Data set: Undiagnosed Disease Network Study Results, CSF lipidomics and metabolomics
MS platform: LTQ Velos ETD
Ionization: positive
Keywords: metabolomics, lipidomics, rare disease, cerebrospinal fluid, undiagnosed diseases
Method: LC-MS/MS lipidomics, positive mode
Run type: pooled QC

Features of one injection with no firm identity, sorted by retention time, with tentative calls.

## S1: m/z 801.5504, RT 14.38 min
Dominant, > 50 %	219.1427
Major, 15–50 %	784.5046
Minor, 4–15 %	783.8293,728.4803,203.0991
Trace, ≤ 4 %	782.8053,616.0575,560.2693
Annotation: Tentative composition C48H73N4O6+. This scan alone may not settle the call. Much of the strong signal is not assigned to this ion.

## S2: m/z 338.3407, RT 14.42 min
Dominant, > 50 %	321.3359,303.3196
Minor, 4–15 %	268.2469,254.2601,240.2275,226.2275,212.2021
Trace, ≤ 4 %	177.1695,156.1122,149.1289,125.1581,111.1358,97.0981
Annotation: Ion formula C22H44NO+; adduct and structure open. This scan alone may not settle the call.

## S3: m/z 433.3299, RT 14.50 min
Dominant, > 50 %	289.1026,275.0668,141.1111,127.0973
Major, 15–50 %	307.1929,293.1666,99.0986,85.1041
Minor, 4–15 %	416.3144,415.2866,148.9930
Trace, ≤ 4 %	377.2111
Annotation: Tentative composition C27H45O4+. This scan alone may not settle the call. Much of the strong signal is not assigned to this ion.

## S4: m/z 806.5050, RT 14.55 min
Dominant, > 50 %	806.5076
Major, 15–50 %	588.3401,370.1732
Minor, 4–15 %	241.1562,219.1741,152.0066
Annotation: [M+Na]+ of C48H69N3O6; a weak lead is CC(C)Cc1cc(Cn2c(=O)n(Cc3cc(CC(C)C)c(O)c(C(C)(C)C)c3)c(=O)n(Cc3cc(CC(C)C)c(O)c(C(C)(C)C)c3)c2=O)cc(C(C)(C)C)c1O or something close to it. Confidence 0.51.
Fragment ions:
- 806.5076 = C48H69N3NaO6+ precursor
- 370.1732 = C18H25N3NaO4+
- 241.1562 = C15H22NaO+
- 219.1741 = C15H23O+
- 152.0066 = C3H3N3NaO3+
Candidates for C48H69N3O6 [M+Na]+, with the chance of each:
- Irganox 3114, CC(C)(C)c1cc(Cn2c(=O)n(Cc3cc(C(C)(C)C)c(O)c(C(C)(C)C)c3)c(=O)n(Cc3cc(C(C)(C)C)c(O)c(C(C)(C)C)c3)c2=O)cc(C(C)(C)C)c1O: 30%
- CC(C)Cc1cc(Cn2c(=O)n(Cc3cc(CC(C)C)c(O)c(C(C)(C)C)c3)c(=O)n(Cc3cc(CC(C)C)c(O)c(C(C)(C)C)c3)c2=O)cc(C(C)(C)C)c1O: 3%
- something else: 67%

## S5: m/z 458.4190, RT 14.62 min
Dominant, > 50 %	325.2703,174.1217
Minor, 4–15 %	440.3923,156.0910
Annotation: Ion formula C27H56NO4+; adduct and structure open. This scan alone may not settle the call. Much of the strong signal is not assigned to this ion.

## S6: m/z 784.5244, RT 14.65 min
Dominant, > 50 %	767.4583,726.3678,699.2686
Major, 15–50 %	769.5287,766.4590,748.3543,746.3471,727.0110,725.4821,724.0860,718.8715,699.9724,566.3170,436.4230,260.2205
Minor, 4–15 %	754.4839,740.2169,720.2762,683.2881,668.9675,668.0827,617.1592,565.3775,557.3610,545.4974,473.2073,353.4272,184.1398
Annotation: Tentative composition C48H70N3O6+. Another ion of the same compound would help confirm this. Much of the strong signal is not assigned to this ion.

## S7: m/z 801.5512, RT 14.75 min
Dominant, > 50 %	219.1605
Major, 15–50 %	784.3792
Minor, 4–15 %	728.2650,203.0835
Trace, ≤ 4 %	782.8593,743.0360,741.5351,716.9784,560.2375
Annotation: Ion C48H73N4O6+, likely [M+NH4]+ of C48H69N3O6; structure open. Another ion of the same compound would help confirm this. Confidence 0.74.
Fragment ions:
- 219.1605 = C12H19N4+

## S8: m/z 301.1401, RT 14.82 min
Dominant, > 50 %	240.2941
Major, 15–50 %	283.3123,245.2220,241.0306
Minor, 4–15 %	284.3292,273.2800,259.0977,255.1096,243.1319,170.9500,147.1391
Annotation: Ion formula C16H22NaO4+; adduct and structure open. Another ion of the same compound would help confirm this.

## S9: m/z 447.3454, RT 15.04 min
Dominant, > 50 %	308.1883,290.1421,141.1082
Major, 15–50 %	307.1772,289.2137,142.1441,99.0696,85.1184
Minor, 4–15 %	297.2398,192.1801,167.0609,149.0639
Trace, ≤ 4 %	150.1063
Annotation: Tentative composition C28H47O4+. This scan alone may not settle the call. Much of the strong signal is not assigned to this ion.

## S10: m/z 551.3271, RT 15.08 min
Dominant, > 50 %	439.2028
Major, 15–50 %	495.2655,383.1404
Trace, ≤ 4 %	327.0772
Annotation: Tentatively bis(2,4-ditert-butylphenyl) phenyl phosphate, CC(C)(C)c1ccc(OP(=O)(Oc2ccccc2)Oc2ccc(C(C)(C)C)cc2C(C)(C)C)c(C(C)(C)C)c1 (C34H47O4P, [M+H]+). Likely class: Organic phosphoric acids and derivatives. Confidence 0.55.
Fragment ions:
- 495.2655 = C30H40O4P+ (loss of C4H8)
- 439.2028 = C26H32O4P+
- 383.1404 = C22H24O4P+
Candidates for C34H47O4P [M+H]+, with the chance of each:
- bis(2,4-ditert-butylphenyl) phenyl phosphate, CC(C)(C)c1ccc(OP(=O)(Oc2ccccc2)Oc2ccc(C(C)(C)C)cc2C(C)(C)C)c(C(C)(C)C)c1: 55%
- something else: 45%

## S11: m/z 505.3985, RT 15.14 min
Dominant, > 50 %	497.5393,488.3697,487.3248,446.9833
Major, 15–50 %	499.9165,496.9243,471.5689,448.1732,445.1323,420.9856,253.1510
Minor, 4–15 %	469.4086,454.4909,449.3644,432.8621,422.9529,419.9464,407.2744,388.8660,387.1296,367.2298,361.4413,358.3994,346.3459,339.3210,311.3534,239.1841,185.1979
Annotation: Tentative composition C30H53N2O4+. This scan alone may not settle the call. Much of the strong signal is not assigned to this ion.

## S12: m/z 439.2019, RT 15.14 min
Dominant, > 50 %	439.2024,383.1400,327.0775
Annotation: Ion C26H32O4P+, likely [M+H]+ of C26H31O4P; structure open. Confidence 0.78.
Fragment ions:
- 439.2024 = C26H32O4P+ precursor
- 383.1400 = C22H24O4P+ (loss of C4H8)
- 327.0775 = C18H16O4P+
Candidates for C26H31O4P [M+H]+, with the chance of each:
- bis(4-tert-butylphenyl) phenyl phosphate, CC(C)(C)c1ccc(OP(=O)(Oc2ccccc2)Oc2ccc(C(C)(C)C)cc2)cc1: 30%
- bis(2-tert-butylphenyl) phenyl phosphate, CC(C)(C)c1ccccc1OP(=O)(Oc1ccccc1)Oc1ccccc1C(C)(C)C: 12%
- (2,4-ditert-butylphenyl) diphenyl phosphate, CC(C)(C)c1ccc(OP(=O)(Oc2ccccc2)Oc2ccccc2)c(C(C)(C)C)c1: 3%
- something else: 55%

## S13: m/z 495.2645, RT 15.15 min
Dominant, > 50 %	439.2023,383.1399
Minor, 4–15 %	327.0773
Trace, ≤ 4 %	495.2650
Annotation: Tentatively tris(4-tert-butylphenyl) phosphate, CC(C)(C)c1ccc(OP(=O)(Oc2ccc(C(C)(C)C)cc2)Oc2ccc(C(C)(C)C)cc2)cc1 (C30H39O4P, [M+H]+). Confidence 0.53.
Fragment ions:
- 495.2650 = C30H40O4P+ precursor
- 439.2023 = C26H32O4P+ (loss of C4H8)
- 383.1399 = C22H24O4P+
- 327.0773 = C18H16O4P+
Candidates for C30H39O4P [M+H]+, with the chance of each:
- tris(4-tert-butylphenyl) phosphate, CC(C)(C)c1ccc(OP(=O)(Oc2ccc(C(C)(C)C)cc2)Oc2ccc(C(C)(C)C)cc2)cc1: 53%
- Tris(tert-butylphenyl) phosphate, CC(C)(C)c1ccccc1OP(=O)(Oc1ccccc1C(C)(C)C)Oc1ccccc1C(C)(C)C: 9%
- tris[4-(2-methylpropyl)phenyl] phosphate, CC(C)Cc1ccc(OP(=O)(Oc2ccc(CC(C)C)cc2)Oc2ccc(CC(C)C)cc2)cc1: 6%
- something else: 32%

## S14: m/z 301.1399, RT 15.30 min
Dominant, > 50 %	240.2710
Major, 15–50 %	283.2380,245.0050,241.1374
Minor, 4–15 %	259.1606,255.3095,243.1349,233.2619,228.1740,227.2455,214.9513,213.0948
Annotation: Ion formula C16H22NaO4+; adduct and structure open. Another ion of the same compound would help confirm this.

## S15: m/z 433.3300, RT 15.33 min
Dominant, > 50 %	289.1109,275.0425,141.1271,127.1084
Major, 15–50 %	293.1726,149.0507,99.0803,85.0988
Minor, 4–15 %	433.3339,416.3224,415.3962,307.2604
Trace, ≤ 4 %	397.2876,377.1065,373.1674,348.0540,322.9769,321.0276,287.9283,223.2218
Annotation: Tentative composition C27H45O4+. This scan alone may not settle the call. Much of the strong signal is not assigned to this ion.
